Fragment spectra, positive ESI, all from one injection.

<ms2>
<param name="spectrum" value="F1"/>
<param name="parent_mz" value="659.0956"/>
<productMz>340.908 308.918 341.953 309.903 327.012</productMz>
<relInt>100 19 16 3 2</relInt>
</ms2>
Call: Likely inorganic or metal-containing ion. Elutes at 7.0 min.

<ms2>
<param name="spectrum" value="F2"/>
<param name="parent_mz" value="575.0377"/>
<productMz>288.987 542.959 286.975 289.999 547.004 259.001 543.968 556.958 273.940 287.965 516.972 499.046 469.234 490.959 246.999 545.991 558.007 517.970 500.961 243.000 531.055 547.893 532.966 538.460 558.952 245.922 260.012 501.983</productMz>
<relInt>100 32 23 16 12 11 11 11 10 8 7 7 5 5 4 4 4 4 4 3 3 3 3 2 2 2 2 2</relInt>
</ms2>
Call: Likely inorganic or metal-containing ion. Elutes at 9.2 min.

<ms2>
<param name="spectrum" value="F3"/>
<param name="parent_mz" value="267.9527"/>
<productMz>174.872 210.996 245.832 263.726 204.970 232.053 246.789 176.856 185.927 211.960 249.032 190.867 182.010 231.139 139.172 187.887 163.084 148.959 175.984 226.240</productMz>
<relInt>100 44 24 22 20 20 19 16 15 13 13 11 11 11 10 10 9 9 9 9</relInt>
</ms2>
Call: Likely inorganic or metal-containing ion. Elutes at 18.1 min.

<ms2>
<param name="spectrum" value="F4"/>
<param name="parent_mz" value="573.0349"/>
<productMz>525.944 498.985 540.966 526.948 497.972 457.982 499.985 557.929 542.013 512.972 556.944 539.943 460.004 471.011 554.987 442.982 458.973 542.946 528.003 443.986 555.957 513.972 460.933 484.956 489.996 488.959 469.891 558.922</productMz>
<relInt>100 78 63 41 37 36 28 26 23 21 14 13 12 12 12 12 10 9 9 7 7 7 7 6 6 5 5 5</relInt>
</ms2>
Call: Likely inorganic or metal-containing ion. Elutes at 8.6 min.

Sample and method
Sample origin: Fungi
MS platform: amaZon X
Preparation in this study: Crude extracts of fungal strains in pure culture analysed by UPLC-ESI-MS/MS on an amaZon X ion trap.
Material: crude extract of pure fungal culture
Method: UPLC-ESI-MS/MS, amaZon X
Setting: root endosphere isolate
Study: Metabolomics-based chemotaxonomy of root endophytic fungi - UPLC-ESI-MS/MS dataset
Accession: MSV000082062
